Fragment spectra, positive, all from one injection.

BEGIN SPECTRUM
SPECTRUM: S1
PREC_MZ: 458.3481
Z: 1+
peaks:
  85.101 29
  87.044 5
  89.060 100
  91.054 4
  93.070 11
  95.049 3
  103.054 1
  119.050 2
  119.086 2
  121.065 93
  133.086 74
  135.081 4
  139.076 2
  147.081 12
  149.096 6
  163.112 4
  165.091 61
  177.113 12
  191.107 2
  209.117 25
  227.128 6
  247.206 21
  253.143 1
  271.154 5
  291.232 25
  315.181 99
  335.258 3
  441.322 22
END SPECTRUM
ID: Tentatively CCCCCCCCCc1ccc(OCCOCCOCCOCCOCCO)cc1 or a related isomer (C25H44O6, [M+NH4]+). Class: Benzene and substituted derivatives. Confidence 0.51. Observed at 11.3 min.
Structure candidates for C25H44O6 [M+NH4]+, most likely first: 28% CCCCCCC(C)(C)c1ccc(OCCOCCOCCOCCOCCO)cc1 | 14% CCCCCCCCCc1ccc(OCCOCCOCCOCCOCCO)cc1 | 58% none of these
Fragment ions: 85.101 C6H13+ | 87.044 C4H7O2+ | 93.070 C7H9+ | 121.065 C8H9O+ | 135.081 C9H11O+ | 147.081 C10H11O+ | 149.096 C10H13O+ | 165.091 C10H13O2+ | 209.117 C12H17O3+ | 227.128 C12H19O4+ | 247.206 C17H27O+ | 271.154 C14H23O5+ | 315.181 C16H27O6+ | 441.322 C25H45O6+ (loss of NH3)

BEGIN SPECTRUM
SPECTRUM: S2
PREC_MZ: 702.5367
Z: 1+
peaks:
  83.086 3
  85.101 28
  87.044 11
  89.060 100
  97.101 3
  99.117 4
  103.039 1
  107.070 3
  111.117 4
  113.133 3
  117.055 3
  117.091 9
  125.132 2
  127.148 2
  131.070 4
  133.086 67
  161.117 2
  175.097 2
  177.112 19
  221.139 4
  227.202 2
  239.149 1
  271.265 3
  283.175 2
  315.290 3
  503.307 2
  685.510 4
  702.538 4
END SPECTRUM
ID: Likely formula C35H72O12 ([M+NH4]+, ion C35H76NO12+). Confidence 0.80. Observed at 11.4 min.
Structure candidates for C35H72O12 [M+NH4]+, most likely first: 47% CCCCCCCCCCCCCOCCOCCOCCOCCOCCOCCOCCOCCOCCOCCOCCO | 4% CC(C)CCCCCCCCCCOCCOCCOCCOCCOCCOCCOCCOCCOCCOCCOCCO | 49% none of these
Fragment ions: 85.101 C6H13+ | 87.044 C4H7O2+ | 89.060 C4H9O2+ | 111.117 C8H15+ | 117.091 C6H13O2+ | 131.070 C6H11O3+ | 133.086 C6H13O3+ | 177.112 C8H17O4+ | 685.510 C35H73O12+ (loss of NH3) | 702.538 C35H76NO12+ precursor

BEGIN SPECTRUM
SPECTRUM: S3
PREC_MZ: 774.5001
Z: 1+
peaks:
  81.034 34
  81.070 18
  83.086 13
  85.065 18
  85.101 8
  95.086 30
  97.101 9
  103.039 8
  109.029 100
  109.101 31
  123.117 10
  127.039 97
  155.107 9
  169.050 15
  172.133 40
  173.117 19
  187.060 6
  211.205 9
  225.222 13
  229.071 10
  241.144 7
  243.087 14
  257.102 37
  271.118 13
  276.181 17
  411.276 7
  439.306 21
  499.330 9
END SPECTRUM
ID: Ion formula probably C40H72NO13+. Confidence 0.65. Observed at 11.8 min.
Fragment ions: 81.034 C5H5O+ | 81.070 C6H9+ | 83.086 C6H11+ | 85.065 C5H9O+ | 85.101 C6H13+ | 95.086 C7H11+ | 97.101 C7H13+ | 103.039 C4H7O3+ | 109.029 C6H5O2+ | 109.101 C8H13+ | 123.117 C9H15+ | 127.039 C6H7O3+ | 155.107 C9H15O2+ | 169.050 C8H9O4+ | 172.133 C9H18NO2+ | 173.117 C9H17O3+ | 187.060 C8H11O5+ | 211.205 C14H27O+ | 225.222 C15H29O+ | 229.071 C10H13O6+ | 241.144 C13H21O4+ | 243.087 C11H15O6+ | 257.102 C12H17O6+ | 271.118 C13H19O6+ | 276.181 C13H26NO5+ | 439.306 C25H43O6+

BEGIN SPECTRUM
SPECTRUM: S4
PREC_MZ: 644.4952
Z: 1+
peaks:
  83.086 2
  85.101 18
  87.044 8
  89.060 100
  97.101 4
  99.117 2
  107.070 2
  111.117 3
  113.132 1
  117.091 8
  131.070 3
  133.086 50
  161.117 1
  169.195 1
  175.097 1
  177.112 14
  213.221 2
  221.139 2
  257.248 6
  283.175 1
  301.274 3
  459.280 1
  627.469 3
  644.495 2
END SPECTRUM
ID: Tentatively CCCCCCCCCCCCOCCOCCOCCOCCOCCOCCOCCOCCOCCOCCO or a related isomer (C32H66O11, [M+NH4]+). Confidence 0.67. Observed at 11.4 min.
Structure candidates for C32H66O11 [M+NH4]+, most likely first: 67% CCCCCCCCCCCCOCCOCCOCCOCCOCCOCCOCCOCCOCCOCCO | 3% CC(C)CC(C)CC(CC(C)C)OCCOCCOCCOCCOCCOCCOCCOCCOCCOCCO | 30% none of these
Fragment ions: 85.101 C6H13+ | 87.044 C4H7O2+ | 89.060 C4H9O2+ | 117.091 C6H13O2+ | 133.086 C6H13O3+ | 177.112 C8H17O4+ | 257.248 C16H33O2+ | 644.495 C32H70NO11+ precursor

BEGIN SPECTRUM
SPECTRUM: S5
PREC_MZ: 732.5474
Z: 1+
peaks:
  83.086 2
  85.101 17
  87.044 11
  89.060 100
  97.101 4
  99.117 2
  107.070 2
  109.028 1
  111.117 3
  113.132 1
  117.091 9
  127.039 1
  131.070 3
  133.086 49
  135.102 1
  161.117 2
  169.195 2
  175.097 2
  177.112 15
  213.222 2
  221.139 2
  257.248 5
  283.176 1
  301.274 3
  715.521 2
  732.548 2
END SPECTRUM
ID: Tentatively CCCCCCCCCCCCOCCOCCOCCOCCOCCOCCOCCOCCOCCOCCOCCOCCO or a related isomer (C36H74O13, [M+NH4]+). Confidence 0.55. Observed at 11.4 min.
Structure candidates for C36H74O13 [M+NH4]+, most likely first: 55% CCCCCCCCCCCCOCCOCCOCCOCCOCCOCCOCCOCCOCCOCCOCCOCCO | 45% none of these
Fragment ions: 85.101 C6H13+ | 87.044 C4H7O2+ | 89.060 C4H9O2+ | 117.091 C6H13O2+ | 133.086 C6H13O3+ | 177.112 C8H17O4+ | 257.248 C16H33O2+ | 732.548 C36H78NO13+ precursor

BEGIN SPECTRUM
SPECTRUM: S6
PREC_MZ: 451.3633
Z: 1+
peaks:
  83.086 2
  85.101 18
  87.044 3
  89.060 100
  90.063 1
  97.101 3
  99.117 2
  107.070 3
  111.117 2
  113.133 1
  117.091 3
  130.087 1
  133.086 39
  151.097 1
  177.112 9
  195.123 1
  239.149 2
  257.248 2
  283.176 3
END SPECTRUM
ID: Tentatively Hexaethylene glycol monododecyl ether, CCCCCCCCCCCCOCCOCCOCCOCCOCCOCCO or a related isomer (C24H50O7, [M+H]+). Class: Organooxygen compounds. Confidence 0.57. Observed at 11.5 min.
Structure candidates for C24H50O7 [M+H]+, most likely first: 57% Hexaethylene glycol monododecyl ether, CCCCCCCCCCCCOCCOCCOCCOCCOCCOCCO | 43% none of these
Fragment ions: 85.101 C6H13+

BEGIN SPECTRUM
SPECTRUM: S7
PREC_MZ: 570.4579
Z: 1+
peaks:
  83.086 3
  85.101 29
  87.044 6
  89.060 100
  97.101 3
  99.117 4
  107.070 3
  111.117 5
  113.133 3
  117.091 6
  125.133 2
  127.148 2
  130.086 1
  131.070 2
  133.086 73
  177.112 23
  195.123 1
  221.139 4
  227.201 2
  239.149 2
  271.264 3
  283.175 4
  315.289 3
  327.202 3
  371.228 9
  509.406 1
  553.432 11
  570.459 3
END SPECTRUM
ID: Likely formula C29H60O9 ([M+NH4]+, ion C29H64NO9+). Confidence 0.97. Observed at 11.4 min.
Structure candidates for C29H60O9 [M+NH4]+, most likely first: 24% CCCCCCCCCCCCCOCCOCCOCCOCCOCCOCCOCCOCCO | 4% CCCCCCCCCCCCOCCOCCOCCOCCOCCOCCOCCOCCOC | 3% CC(C)CCCCCCCCCCOCCOCCOCCOCCOCCOCCOCCOCCO | 69% none of these
Fragment ions: 85.101 C6H13+ | 87.044 C4H7O2+ | 89.060 C4H9O2+ | 111.117 C8H15+ | 117.091 C6H13O2+ | 133.086 C6H13O3+ | 177.112 C8H17O4+ | 221.139 C10H21O5+ | 371.228 C16H35O9+ | 553.432 C29H61O9+ (loss of NH3) | 570.459 C29H64NO9+ precursor

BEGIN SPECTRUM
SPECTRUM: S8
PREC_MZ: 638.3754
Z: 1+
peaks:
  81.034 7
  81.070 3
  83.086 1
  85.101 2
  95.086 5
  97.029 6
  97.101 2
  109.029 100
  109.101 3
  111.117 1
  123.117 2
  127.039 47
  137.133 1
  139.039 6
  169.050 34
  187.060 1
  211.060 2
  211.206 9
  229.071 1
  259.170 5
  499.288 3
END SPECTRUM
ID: [M+NH4]+ of C30H52O13; probably CCCCCCCCCCCCCC(=O)OC1C(OC(C)=O)C(COC(C)=O)OC(OCC(O)C(O)CO)C1OC(C)=O or a near isomer. Class: Saccharolipids. Confidence 0.72. Observed at 11.3 min.
Structure candidates for C30H52O13 [M+NH4]+, most likely first: 72% CCCCCCCCCCCCCC(=O)OC1C(OC(C)=O)C(COC(C)=O)OC(OCC(O)C(O)CO)C1OC(C)=O | 3% CCCCCCCCCCCC(=O)OC1C(OC(C)=O)C(COC(C)=O)OC(OCC(O)C(O)CO)C1OC(=O)CCC | 25% none of these
Fragment ions: 81.034 C5H5O+ | 95.086 C7H11+ | 97.029 C5H5O2+ | 109.029 C6H5O2+ | 127.039 C6H7O3+ | 139.039 C7H7O3+ | 169.050 C8H9O4+ | 211.206 C14H27O+ | 259.170 C17H23O2+

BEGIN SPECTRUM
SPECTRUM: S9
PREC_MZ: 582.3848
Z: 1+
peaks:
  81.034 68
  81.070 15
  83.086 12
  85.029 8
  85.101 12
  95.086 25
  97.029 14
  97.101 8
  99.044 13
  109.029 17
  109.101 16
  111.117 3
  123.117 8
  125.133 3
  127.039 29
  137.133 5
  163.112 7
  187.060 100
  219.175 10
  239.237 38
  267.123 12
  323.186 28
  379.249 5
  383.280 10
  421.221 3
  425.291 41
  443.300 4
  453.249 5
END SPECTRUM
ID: Tentatively CCCCCCCCCCCCCCCC(=O)OC1C(O)C(COC(C)=O)OC(OCC(O)C(O)CO)C1O or a related isomer (C28H52O11, [M+NH4]+). Confidence 0.51. Observed at 11.3 min.
Fragment ions: 81.034 C5H5O+ | 81.070 C6H9+ | 83.086 C6H11+ | 85.029 C4H5O2+ | 85.101 C6H13+ | 95.086 C7H11+ | 97.029 C5H5O2+ | 97.101 C7H13+ | 99.044 C5H7O2+ | 109.029 C6H5O2+ | 109.101 C8H13+ | 123.117 C9H15+ | 127.039 C6H7O3+ | 137.133 C10H17+ | 163.112 C11H15O+ | 187.060 C8H11O5+ | 219.175 C15H23O+ | 239.237 C16H31O+ | 267.123 C14H19O5+

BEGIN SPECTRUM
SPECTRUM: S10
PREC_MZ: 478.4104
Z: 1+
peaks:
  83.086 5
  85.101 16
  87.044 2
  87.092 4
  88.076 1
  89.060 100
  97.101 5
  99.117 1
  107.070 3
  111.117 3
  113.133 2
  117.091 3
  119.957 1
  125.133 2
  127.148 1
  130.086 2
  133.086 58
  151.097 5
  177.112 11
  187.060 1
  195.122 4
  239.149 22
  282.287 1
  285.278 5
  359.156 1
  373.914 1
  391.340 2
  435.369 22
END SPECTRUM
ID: Ion formula probably C26H56NO6+. Confidence 0.84. Observed at 12.1 min.
Fragment ions: 83.086 C6H11+ | 85.101 C6H13+ | 97.101 C7H13+ | 151.097 C6H15O4+ | 239.149 C10H23O6+ | 285.278 C18H37O2+ | 435.369 C24H51O6+ (loss of C2H5N)

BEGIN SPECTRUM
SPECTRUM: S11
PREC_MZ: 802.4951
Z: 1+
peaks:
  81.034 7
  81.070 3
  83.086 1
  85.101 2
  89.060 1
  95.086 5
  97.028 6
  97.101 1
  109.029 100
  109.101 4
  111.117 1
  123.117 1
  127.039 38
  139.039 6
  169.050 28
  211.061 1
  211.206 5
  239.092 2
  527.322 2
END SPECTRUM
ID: Ion formula probably C41H72NO14+. Confidence 0.81. Observed at 11.8 min.
Fragment ions: 81.034 C5H5O+ | 95.086 C7H11+ | 97.028 C5H5O2+ | 109.029 C6H5O2+ | 127.039 C6H7O3+ | 139.039 C7H7O3+ | 169.050 C8H9O4+ | 211.206 C14H27O+

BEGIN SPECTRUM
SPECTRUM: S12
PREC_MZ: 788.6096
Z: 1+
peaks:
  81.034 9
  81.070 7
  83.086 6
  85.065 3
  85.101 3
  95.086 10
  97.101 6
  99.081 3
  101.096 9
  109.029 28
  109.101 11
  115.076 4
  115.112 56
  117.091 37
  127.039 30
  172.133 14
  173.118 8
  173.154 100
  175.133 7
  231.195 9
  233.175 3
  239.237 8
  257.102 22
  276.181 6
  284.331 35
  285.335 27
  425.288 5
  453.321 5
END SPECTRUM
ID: Composition C40H86NO13+; not identified further. A better scan would help confirm this. Confidence 0.91. Observed at 12.0 min.
Fragment ions: 81.034 C5H5O+ | 81.070 C6H9+ | 83.086 C6H11+ | 95.086 C7H11+ | 97.101 C7H13+ | 101.096 C6H13O+ | 109.029 C6H5O2+ | 109.101 C8H13+ | 115.076 C6H11O2+ | 115.112 C7H15O+ | 117.091 C6H13O2+ | 127.039 C6H7O3+ | 172.133 C9H18NO2+ | 173.118 C9H17O3+ | 173.154 C10H21O2+ | 175.133 C9H19O3+ | 231.195 C13H27O3+ | 239.237 C16H31O+ | 257.102 C12H17O6+ | 276.181 C13H26NO5+ | 284.331 C19H42N+

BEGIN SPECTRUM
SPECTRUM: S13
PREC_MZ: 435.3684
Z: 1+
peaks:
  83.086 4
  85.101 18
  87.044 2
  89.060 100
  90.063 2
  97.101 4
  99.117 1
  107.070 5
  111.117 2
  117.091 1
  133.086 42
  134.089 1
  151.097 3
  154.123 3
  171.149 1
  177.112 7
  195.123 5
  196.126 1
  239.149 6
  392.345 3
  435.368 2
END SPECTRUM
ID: Tentatively CCCCCCCCCCCCCCOCCOCCOCCOCCOCCO or a related isomer (C24H50O6, [M+H]+). Confidence 0.57. Observed at 12.0 min.
Structure candidates for C24H50O6 [M+H]+, most likely first: 57% CCCCCCCCCCCCCCOCCOCCOCCOCCOCCO | 43% none of these
Fragment ions: 85.101 C6H13+ | 107.070 C4H11O3+ | 195.123 C8H19O5+ | 239.149 C10H23O6+ | 435.368 C24H51O6+ precursor

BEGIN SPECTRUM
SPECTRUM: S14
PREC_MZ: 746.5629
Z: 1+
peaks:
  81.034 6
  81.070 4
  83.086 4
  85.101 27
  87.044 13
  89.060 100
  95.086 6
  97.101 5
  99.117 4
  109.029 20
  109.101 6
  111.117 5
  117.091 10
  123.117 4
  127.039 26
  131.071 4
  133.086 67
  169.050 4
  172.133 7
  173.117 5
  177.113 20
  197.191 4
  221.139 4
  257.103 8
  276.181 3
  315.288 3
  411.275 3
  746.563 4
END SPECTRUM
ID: Likely formula C37H76O13 ([M+NH4]+, ion C37H80NO13+). Confidence 0.74. Observed at 11.4 min.
Structure candidates for C37H76O13 [M+NH4]+, most likely first: 37% CCCCCCCCCCCCCOCCOCCOCCOCCOCCOCCOCCOCCOCCOCCOCCOCCO | 4% CC(C)CCCCCCCCCCOCCOCCOCCOCCOCCOCCOCCOCCOCCOCCOCCOCCO | 59% none of these
Fragment ions: 81.034 C5H5O+ | 83.086 C6H11+ | 85.101 C6H13+ | 87.044 C4H7O2+ | 89.060 C4H9O2+ | 95.086 C7H11+ | 97.101 C7H13+ | 99.117 C7H15+ | 109.029 C6H5O2+ | 109.101 C8H13+ | 111.117 C8H15+ | 117.091 C6H13O2+ | 127.039 C6H7O3+ | 133.086 C6H13O3+ | 172.133 C9H18NO2+ | 173.117 C9H17O3+ | 177.113 C8H17O4+ | 197.191 C13H25O+ | 221.139 C10H21O5+ | 257.103 C12H17O6+ | 746.563 C37H80NO13+ precursor

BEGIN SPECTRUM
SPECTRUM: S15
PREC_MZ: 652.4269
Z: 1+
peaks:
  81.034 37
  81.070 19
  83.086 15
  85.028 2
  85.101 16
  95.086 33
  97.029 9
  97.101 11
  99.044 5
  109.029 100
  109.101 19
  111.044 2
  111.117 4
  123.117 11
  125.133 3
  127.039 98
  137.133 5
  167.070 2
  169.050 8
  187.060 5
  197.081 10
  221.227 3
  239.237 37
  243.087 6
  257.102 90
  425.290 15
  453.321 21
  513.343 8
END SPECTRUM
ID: Tentatively Ustilipid D2, CCCCCCCCCCCCCCCC(=O)OC1C(O)C(COC(C)=O)OC(OCC(O)C(O)CO)C1OC(=O)C(C)C or a related isomer (C32H58O12, [M+NH4]+). Confidence 0.52. Observed at 11.7 min.
Fragment ions: 81.034 C5H5O+ | 81.070 C6H9+ | 83.086 C6H11+ | 85.101 C6H13+ | 95.086 C7H11+ | 97.029 C5H5O2+ | 97.101 C7H13+ | 99.044 C5H7O2+ | 109.029 C6H5O2+ | 109.101 C8H13+ | 123.117 C9H15+ | 127.039 C6H7O3+ | 137.133 C10H17+ | 169.050 C8H9O4+ | 187.060 C8H11O5+ | 197.081 C10H13O4+ | 239.237 C16H31O+ | 243.087 C11H15O6+ | 257.102 C12H17O6+

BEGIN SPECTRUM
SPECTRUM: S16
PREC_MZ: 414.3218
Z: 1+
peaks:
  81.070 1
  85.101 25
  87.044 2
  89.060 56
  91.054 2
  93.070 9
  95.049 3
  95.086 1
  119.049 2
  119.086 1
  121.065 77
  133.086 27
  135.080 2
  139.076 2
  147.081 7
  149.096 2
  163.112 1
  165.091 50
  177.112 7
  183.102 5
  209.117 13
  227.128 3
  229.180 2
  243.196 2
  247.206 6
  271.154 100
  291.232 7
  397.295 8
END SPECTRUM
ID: Likely formula C23H40O5 ([M+NH4]+, ion C23H44NO5+). Confidence 1.00. Observed at 11.3 min.
Structure candidates for C23H40O5 [M+NH4]+, most likely first: 30% CCCCCCC(C)(C)c1ccc(OCCOCCOCCOCCO)cc1 | 70% none of these
Fragment ions: 85.101 C6H13+ | 93.070 C7H9+ | 121.065 C8H9O+ | 147.081 C10H11O+ | 165.091 C10H13O2+ | 183.102 C10H15O3+ | 209.117 C12H17O3+ | 271.154 C14H23O5+ | 397.295 C23H41O5+ (loss of NH3)

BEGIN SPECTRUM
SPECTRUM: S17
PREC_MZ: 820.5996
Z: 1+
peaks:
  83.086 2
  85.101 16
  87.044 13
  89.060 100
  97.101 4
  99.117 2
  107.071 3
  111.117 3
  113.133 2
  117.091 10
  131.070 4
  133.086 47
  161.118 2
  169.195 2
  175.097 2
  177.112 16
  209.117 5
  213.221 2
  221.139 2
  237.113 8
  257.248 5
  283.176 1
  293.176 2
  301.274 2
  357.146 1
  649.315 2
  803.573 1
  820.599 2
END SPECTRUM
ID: Likely formula C40H82O15 ([M+NH4]+, ion C40H86NO15+). Confidence 0.85. Observed at 11.4 min.
Structure candidates for C40H82O15 [M+NH4]+, most likely first: 30% CCCCCCCCCCCCOCCOCCOCCOCCOCCOCCOCCOCCOCCOCCOCCOCCOCCOCCO | 70% none of these
Fragment ions: 85.101 C6H13+ | 87.044 C4H7O2+ | 89.060 C4H9O2+ | 97.101 C7H13+ | 117.091 C6H13O2+ | 131.070 C6H11O3+ | 133.086 C6H13O3+ | 177.112 C8H17O4+ | 209.117 C12H17O3+ | 237.113 C13H17O4+ | 257.248 C16H33O2+ | 820.599 C40H86NO15+ precursor

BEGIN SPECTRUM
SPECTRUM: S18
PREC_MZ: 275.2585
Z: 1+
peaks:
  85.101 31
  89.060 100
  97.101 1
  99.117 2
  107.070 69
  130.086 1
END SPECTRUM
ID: Tentatively 2-(2-dodecoxyethoxy)ethanol, CCCCCCCCCCCCOCCOCCO or a related isomer (C16H34O3, [M+H]+). Confidence 0.52. Observed at 11.5 min.
Structure candidates for C16H34O3 [M+H]+, most likely first: 44% 2-(2-dodecoxyethoxy)ethanol, CCCCCCCCCCCCOCCOCCO | 56% none of these
Fragment ions: 85.101 C6H13+ | 107.070 C4H11O3+

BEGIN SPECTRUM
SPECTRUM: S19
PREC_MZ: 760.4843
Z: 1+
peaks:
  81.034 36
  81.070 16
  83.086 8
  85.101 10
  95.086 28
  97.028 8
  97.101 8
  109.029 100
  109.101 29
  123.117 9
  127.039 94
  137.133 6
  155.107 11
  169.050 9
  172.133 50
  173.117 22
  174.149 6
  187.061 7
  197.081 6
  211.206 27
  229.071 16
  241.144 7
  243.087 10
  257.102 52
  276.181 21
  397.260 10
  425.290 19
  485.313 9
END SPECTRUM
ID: Ion formula probably C39H70NO13+. Confidence 0.65. Observed at 11.6 min.
Fragment ions: 81.034 C5H5O+ | 81.070 C6H9+ | 83.086 C6H11+ | 85.101 C6H13+ | 95.086 C7H11+ | 97.028 C5H5O2+ | 97.101 C7H13+ | 109.029 C6H5O2+ | 109.101 C8H13+ | 123.117 C9H15+ | 127.039 C6H7O3+ | 137.133 C10H17+ | 155.107 C9H15O2+ | 169.050 C8H9O4+ | 172.133 C9H18NO2+ | 173.117 C9H17O3+ | 174.149 C9H20NO2+ | 187.061 C8H11O5+ | 197.081 C10H13O4+ | 211.206 C14H27O+ | 229.071 C10H13O6+ | 241.144 C13H21O4+ | 243.087 C11H15O6+ | 257.102 C12H17O6+ | 276.181 C13H26NO5+ | 397.260 C22H37O6+ | 425.290 C24H41O6+ | 485.313 C26H45O8+

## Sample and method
Source given for the study: environmental samples
MS platform: Q Exactive
Study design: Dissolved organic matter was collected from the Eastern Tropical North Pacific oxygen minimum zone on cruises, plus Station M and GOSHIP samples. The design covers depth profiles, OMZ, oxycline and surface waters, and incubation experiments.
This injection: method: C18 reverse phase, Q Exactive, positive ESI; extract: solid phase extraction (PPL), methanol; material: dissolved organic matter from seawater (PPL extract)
Title: Lab ETNP 2017 and 2018
